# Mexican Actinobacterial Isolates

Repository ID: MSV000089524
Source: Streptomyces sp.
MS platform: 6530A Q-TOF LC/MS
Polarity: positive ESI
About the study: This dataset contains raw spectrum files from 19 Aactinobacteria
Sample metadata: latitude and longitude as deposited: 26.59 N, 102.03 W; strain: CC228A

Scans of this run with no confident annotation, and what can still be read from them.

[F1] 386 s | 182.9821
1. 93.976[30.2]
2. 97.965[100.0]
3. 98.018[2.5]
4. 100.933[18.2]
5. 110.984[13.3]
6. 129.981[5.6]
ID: Likely inorganic or metal-containing ion.

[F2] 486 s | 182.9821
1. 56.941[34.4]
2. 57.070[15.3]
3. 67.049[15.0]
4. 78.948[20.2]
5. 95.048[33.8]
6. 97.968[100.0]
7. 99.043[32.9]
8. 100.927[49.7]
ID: Likely inorganic or metal-containing ion.

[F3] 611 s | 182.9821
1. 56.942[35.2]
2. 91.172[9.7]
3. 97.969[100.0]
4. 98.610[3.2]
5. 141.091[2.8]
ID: Likely inorganic or metal-containing ion. This scan alone may not settle the call.

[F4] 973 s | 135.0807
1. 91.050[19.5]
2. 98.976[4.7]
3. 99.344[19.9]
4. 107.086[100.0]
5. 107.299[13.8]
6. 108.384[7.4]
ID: Likely formula C9H10O ([M+H]+, ion C9H11O+).
Fragment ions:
  107.086 C8H11+
Chance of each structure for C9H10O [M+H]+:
  2,4-Dimethylbenzaldehyde, Cc1ccc(C=O)c(C)c1 (41%)
  1-ethenylbicyclo[2.2.1]hept-5-en-2-one, C=CC12C=CC(CC1=O)C2 (11%)
  3,4-Dimethylbenzaldehyde, Cc1ccc(C=O)cc1C (9%)
  none of these (39%)

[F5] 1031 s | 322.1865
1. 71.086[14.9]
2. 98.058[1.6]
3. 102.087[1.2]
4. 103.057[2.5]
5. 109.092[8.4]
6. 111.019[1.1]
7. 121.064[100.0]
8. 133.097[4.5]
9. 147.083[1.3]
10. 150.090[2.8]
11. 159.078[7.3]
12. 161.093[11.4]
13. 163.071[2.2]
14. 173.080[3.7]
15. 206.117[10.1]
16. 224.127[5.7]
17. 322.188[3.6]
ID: By mass alone: 71.086 C5H11+. No confident formula. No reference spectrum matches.

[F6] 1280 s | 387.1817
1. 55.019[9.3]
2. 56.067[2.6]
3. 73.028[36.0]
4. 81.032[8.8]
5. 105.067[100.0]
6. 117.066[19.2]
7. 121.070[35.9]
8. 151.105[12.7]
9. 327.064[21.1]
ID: Best ion formula, uncertain: C22H27O6+. This scan alone may not settle the call. Some main peaks are unassigned, so the spectrum may be mixed.

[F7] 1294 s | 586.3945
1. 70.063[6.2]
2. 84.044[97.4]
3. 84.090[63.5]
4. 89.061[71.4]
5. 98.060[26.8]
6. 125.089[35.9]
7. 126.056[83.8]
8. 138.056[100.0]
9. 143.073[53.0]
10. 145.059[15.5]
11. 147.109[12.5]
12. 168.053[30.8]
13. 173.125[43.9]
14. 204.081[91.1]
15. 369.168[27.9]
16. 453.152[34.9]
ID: By mass alone: 145.059 C5H9N2O3+, 89.061 C4H9O2+, 70.063 C4H8N+. Commonly read as 89.061 (polyethylene glycol unit), though other structures fit. No confident formula. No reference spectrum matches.

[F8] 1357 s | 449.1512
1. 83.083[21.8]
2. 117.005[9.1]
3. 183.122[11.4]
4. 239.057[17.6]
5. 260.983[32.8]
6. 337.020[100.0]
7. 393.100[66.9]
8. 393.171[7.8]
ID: Best ion formula, uncertain: C19H31O8P2+. This scan alone may not settle the call.

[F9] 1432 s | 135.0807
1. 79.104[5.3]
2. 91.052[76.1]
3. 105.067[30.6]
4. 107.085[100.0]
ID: Likely formula C9H10O ([M+H]+, ion C9H11O+). Likely class: Benzene and substituted derivatives.
Fragment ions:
  107.085 C8H11+
  91.052 C7H7+
Chance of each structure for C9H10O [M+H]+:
  3,4-Dimethylbenzaldehyde, Cc1ccc(C=O)cc1C (15%)
  2,4-Dimethylbenzaldehyde, Cc1ccc(C=O)c(C)c1 (7%)
  3,5-Dimethylbenzaldehyde, Cc1cc(C)cc(C=O)c1 (4%)
  none of these (74%)

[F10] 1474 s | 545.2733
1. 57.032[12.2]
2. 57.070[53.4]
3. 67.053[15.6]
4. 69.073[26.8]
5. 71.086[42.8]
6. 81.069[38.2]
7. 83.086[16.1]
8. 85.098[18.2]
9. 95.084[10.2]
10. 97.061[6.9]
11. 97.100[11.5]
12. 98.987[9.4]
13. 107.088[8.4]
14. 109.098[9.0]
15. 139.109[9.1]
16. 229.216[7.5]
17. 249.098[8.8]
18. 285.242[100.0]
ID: A weak lead: LPI 14:0, C23H45O12P, [M+H]+.
Fragment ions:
  285.242 C17H33O3+
  249.098 C10H17O7+
  229.216 C14H29O2+
  97.100 C7H13+
  95.084 C7H11+
  83.086 C6H11+
  81.069 C6H9+
  71.086 C5H11+
  67.053 C5H7+
  57.070 C4H9+
  57.032 C3H5O+

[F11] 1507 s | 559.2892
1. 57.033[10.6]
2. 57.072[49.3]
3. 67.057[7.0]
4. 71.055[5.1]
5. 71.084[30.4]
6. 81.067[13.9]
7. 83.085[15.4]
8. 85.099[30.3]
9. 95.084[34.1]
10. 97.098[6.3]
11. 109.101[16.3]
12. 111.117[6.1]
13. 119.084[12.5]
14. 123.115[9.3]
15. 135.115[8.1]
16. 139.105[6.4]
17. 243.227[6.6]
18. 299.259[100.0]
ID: A weak lead: LPI 15:0, C24H47O12P, [M+H]+.
Fragment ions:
  299.259 C18H35O3+
  119.084 C9H11+
  111.117 C8H15+
  109.101 C8H13+
  95.084 C7H11+
  83.085 C6H11+
  71.084 C5H11+
  57.033 C3H5O+

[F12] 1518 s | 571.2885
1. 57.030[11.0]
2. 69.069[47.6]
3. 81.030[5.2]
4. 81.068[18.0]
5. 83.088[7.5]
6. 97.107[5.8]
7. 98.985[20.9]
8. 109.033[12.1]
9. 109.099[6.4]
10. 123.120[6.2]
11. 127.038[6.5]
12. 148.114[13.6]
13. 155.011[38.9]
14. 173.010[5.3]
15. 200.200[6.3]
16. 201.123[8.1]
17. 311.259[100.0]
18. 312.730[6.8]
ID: A weak lead: LPI 16:1, C25H47O12P, [M+H]+.
Fragment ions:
  311.259 C19H35O3+
  173.010 C6H5O6+
  127.038 C6H7O3+
  98.985 H4O4P+
  81.068 C6H9+
  69.069 C5H9+

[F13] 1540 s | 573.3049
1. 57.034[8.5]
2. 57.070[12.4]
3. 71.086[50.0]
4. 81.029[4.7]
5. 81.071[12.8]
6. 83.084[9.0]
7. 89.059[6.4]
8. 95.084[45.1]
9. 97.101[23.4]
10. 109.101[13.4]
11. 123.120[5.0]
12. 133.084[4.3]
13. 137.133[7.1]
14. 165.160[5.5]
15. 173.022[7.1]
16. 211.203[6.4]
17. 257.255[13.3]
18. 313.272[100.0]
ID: Probably LPI 16:0, C25H49O12P, as [M+H]+.
Fragment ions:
  313.272 C19H37O3+
  137.133 C10H17+
  109.101 C8H13+
  97.101 C7H13+
  95.084 C7H11+
  89.059 C4H9O2+
  83.084 C6H11+
  81.071 C6H9+
  71.086 C5H11+
  57.070 C4H9+
  57.034 C3H5O+

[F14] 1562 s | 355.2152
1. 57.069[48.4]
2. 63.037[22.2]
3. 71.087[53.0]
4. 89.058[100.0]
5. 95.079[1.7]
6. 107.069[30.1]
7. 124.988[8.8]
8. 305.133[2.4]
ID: Tentatively 2-(2-dodecoxyethoxy)ethyl hydrogen sulfate, CCCCCCCCCCCCOCCOCCOS(=O)(=O)O or a related isomer (C16H34O6S, [M+H]+). Likely class: Organic sulfuric acids and derivatives.
Fragment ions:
  107.069 C4H11O3+
  89.058 C4H9O2+
  71.087 C5H11+
  57.069 C4H9+
Chance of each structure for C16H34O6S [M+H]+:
  2-(2-dodecoxyethoxy)ethyl hydrogen sulfate, CCCCCCCCCCCCOCCOCCOS(=O)(=O)O (69%)
  none of these (31%)

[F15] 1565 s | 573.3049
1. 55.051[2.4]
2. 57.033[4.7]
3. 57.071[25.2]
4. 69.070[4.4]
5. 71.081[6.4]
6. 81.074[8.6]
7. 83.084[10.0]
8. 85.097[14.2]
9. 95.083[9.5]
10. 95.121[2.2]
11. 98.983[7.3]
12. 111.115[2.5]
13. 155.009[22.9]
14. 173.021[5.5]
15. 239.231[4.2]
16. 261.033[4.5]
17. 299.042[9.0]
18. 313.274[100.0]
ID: Probably LPI 16:0, C25H49O12P, as [M+H]+.
Fragment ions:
  313.274 C19H37O3+
  173.021 C3H10O6P+
  155.009 C3H8O5P+
  98.983 H4O4P+
  83.084 C6H11+
  69.070 C5H9+
  57.071 C4H9+
  57.033 C3H5O+

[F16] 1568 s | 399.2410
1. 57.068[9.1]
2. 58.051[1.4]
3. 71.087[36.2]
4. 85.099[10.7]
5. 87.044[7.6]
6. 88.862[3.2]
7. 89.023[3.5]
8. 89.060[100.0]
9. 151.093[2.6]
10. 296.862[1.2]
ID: Tentatively 2-[2-(2-dodecoxyethoxy)ethoxy]ethyl hydrogen sulfate, CCCCCCCCCCCCOCCOCCOCCOS(=O)(=O)O or a related isomer (C18H38O7S, [M+H]+). Likely class: Organic sulfuric acids and derivatives.
Fragment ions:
  89.060 C4H9O2+
  87.044 C4H7O2+
  71.087 C5H11+
Chance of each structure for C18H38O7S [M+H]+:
  2-[2-(2-dodecoxyethoxy)ethoxy]ethyl hydrogen sulfate, CCCCCCCCCCCCOCCOCCOCCOS(=O)(=O)O (60%)
  none of these (40%)

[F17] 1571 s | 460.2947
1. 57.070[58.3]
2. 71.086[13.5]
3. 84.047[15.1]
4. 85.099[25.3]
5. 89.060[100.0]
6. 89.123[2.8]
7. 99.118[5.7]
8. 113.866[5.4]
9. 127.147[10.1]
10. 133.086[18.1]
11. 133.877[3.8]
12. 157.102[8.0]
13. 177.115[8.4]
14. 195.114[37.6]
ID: By mass alone: 127.147 C9H19+, 99.118 C7H15+, 89.060 C4H9O2+, 71.086 C5H11+, 57.070 C4H9+. Commonly read as 89.060 (polyethylene glycol unit), though other structures fit. No confident formula. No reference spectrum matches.

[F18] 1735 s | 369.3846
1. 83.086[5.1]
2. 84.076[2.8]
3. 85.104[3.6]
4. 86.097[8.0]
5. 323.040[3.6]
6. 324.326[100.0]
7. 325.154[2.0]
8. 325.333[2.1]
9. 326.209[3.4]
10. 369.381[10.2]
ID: Tentatively Stearamidopropyl dimethylamine, CCCCCCCCCCCCCCCCCC(=O)NCCCN(C)C or a related isomer (C23H48N2O, [M+H]+). Likely class: Fatty Acyls.
Fragment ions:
  369.381 C23H49N2O+ (precursor)
  324.326 C21H42NO+
  86.097 C5H12N+
  83.086 C6H11+
Chance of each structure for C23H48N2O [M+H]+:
  Stearamidopropyl dimethylamine, CCCCCCCCCCCCCCCCCC(=O)NCCCN(C)C (45%)
  N-[3-(dimethylamino)propyl]-16-methylheptadecanamide, CC(C)CCCCCCCCCCCCCCC(=O)NCCCN(C)C (3%)
  none of these (52%)

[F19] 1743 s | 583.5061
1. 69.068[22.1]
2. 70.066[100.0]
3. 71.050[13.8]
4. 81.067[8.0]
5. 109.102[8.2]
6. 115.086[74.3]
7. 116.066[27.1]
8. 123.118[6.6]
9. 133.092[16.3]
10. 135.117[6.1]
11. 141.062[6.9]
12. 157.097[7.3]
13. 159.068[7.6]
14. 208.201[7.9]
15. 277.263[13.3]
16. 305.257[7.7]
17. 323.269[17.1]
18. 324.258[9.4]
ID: Likely formula C34H66N2O5 ([M+H]+, ion C34H67N2O5+). Likely class: Carboxylic acids and derivatives.
Fragment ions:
  323.269 C19H35N2O2+
  305.257 C19H33N2O+
  277.263 C18H33N2+
  157.097 C7H13N2O2+
  135.117 C10H15+
  123.118 C9H15+
  115.086 C5H11N2O+
  109.102 C8H13+
  71.050 C4H7O+
  70.066 C4H8N+
  69.068 C5H9+
Chance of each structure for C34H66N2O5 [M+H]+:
  5-amino-2-(9-undecanoyloxyoctadecanoylamino)pentanoic acid, CCCCCCCCCCC(=O)OC(CCCCCCCCC)CCCCCCCC(=O)NC(CCCN)C(=O)O (19%)
  5-amino-2-(9-decanoyloxynonadecanoylamino)pentanoic acid, CCCCCCCCCCC(CCCCCCCC(=O)NC(CCCN)C(=O)O)OC(=O)CCCCCCCCC (10%)
  5-amino-2-(9-dodecanoyloxyheptadecanoylamino)pentanoic acid, CCCCCCCCCCCC(=O)OC(CCCCCCCC)CCCCCCCC(=O)NC(CCCN)C(=O)O (10%)
  CCCCCCCCCCCCCCC(=O)OC(CCCCCC)CCCCCCC(=O)NC(CCCN)C(=O)O (7%)
  5-amino-2-(7-nonadecanoyloxydecanoylamino)pentanoic acid, CCCCCCCCCCCCCCCCCCC(=O)OC(CCC)CCCCCC(=O)NC(CCCN)C(=O)O (5%)
  none of these (49%)

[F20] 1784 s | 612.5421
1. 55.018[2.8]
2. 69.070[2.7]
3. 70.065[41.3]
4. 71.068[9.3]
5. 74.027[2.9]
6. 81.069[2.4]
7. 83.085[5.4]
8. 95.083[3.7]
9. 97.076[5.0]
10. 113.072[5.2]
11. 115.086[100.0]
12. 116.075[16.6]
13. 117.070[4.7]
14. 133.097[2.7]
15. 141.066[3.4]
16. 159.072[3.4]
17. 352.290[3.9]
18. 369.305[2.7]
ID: Likely formula C36H70N2O5 ([M+H]+, ion C36H71N2O5+). What was isolated is the M+1 isotope of that ion.

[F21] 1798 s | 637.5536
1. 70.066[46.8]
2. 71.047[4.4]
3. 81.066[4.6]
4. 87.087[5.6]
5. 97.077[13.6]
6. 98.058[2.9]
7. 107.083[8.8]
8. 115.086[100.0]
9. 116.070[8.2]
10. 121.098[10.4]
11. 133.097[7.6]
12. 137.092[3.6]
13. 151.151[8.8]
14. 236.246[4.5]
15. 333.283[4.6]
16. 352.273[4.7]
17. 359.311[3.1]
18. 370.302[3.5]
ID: Best ion formula, uncertain: C38H73N2O5+.
Fragment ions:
  133.097 C5H13N2O2+
  121.098 C4H13N2O2+
  116.070 C5H10NO2+
  115.086 C5H11N2O+
  107.083 C3H11N2O2+
  97.077 C5H9N2+
  71.047 C4H7O+
  70.066 C4H8N+
Chance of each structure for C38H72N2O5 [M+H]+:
  CCCCCC=CCCCCCCCC(=O)OC(CCCCCCCCC)CCCCCCCC(=O)NC(CCCN)C(=O)O (5%)
  CCCCCCCCC=CCCCC(CCCCCCCC(=O)NC(CCCN)C(=O)O)OC(=O)CCCCCCCCCC (4%)
  CCCCCCCCC=CCCCCCCCCCC(=O)OC(CCCCCC)CCCCCC(=O)NC(CCCN)C(=O)O (3%)
  none of these (88%)

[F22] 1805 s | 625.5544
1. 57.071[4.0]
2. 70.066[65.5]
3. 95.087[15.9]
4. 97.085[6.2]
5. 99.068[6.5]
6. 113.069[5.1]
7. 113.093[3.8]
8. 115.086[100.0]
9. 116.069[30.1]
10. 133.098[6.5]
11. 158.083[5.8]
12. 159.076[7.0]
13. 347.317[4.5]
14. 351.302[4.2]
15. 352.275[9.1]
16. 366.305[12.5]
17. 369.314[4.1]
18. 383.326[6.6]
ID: Likely formula C37H72N2O5 ([M+H]+, ion C37H73N2O5+). Likely class: Carboxylic acids and derivatives.
Fragment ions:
  383.326 C22H43N2O3+
  369.314 C21H41N2O3+
  366.305 C22H40NO3+
  351.302 C21H39N2O2+
  347.317 C20H43O4+
  159.076 C6H11N2O3+
  133.098 C5H13N2O2+
  116.069 C5H10NO2+
  115.086 C5H11N2O+
  113.069 C5H9N2O+
  95.087 C7H11+
  70.066 C4H8N+
  57.071 C4H9+
Chance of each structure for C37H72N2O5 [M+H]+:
  Ornithine-containing lipid, CC(C)CCCCCCCCCCCC(=O)OC(CCCCCCCCCCCC(C)C)CC(=O)NC(CCCN)C(=O)O (13%)
  none of these (87%)

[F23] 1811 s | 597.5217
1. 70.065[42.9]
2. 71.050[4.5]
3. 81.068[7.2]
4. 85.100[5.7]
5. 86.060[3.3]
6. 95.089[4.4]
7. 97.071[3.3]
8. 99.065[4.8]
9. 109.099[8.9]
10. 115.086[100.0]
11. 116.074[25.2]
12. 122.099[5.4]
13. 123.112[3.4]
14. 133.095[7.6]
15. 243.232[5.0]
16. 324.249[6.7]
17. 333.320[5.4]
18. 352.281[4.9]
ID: Tentatively 5-amino-2-(9-undecanoyloxynonadecanoylamino)pentanoic acid, CCCCCCCCCCC(=O)OC(CCCCCCCCCC)CCCCCCCC(=O)NC(CCCN)C(=O)O or a related isomer (C35H68N2O5, [M+H]+). Likely class: Carboxylic acids and derivatives.
Fragment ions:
  352.281 C21H38NO3+
  243.232 C15H31O2+
  133.095 C5H13N2O2+
  115.086 C5H11N2O+
  85.100 C6H13+
  71.050 C4H7O+
  70.065 C4H8N+

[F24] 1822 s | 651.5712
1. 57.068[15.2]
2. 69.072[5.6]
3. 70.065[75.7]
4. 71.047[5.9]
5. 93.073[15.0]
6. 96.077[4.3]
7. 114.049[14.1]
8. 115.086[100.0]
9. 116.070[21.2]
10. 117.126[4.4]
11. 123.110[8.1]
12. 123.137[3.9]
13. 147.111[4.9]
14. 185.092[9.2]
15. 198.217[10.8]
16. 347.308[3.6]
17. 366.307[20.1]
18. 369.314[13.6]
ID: By mass alone: 116.070 C5H10NO2+, 115.086 C5H11N2O+, 70.065 C4H8N+, 69.072 C5H9+. Commonly read as 70.065 (proline immonium), though other structures fit. No confident formula. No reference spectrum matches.

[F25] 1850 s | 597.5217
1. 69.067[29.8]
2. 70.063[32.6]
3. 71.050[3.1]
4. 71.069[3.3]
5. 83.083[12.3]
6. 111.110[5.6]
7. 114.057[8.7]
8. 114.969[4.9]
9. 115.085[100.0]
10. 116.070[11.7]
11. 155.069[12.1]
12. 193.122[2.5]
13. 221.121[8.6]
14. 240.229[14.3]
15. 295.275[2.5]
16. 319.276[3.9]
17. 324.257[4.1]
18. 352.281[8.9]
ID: Best ion formula, uncertain: C35H69N2O5+. Likely class: Carboxylic acids and derivatives.
Fragment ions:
  352.281 C21H38NO3+
  155.069 C8H11O3+
  116.070 C5H10NO2+
  115.085 C5H11N2O+
  114.057 C5H8NO2+
  70.063 C4H8N+
Chance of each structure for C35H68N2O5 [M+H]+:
  5-amino-2-(9-decanoyloxyicosanoylamino)pentanoic acid, CCCCCCCCCCCC(CCCCCCCC(=O)NC(CCCN)C(=O)O)OC(=O)CCCCCCCCC (17%)
  5-amino-2-(9-undecanoyloxynonadecanoylamino)pentanoic acid, CCCCCCCCCCC(=O)OC(CCCCCCCCCC)CCCCCCCC(=O)NC(CCCN)C(=O)O (13%)
  5-amino-2-(7-nonadecanoyloxyundecanoylamino)pentanoic acid, CCCCCCCCCCCCCCCCCCC(=O)OC(CCCC)CCCCCC(=O)NC(CCCN)C(=O)O (8%)
  CCCCCCCCCCCCCCCCC(=O)OC(CCCCCC)CCCCCC(=O)NC(CCCN)C(=O)O (7%)
  5-amino-2-(9-dodecanoyloxyoctadecanoylamino)pentanoic acid, CCCCCCCCCCCC(=O)OC(CCCCCCCCC)CCCCCCCC(=O)NC(CCCN)C(=O)O (7%)
  none of these (48%)
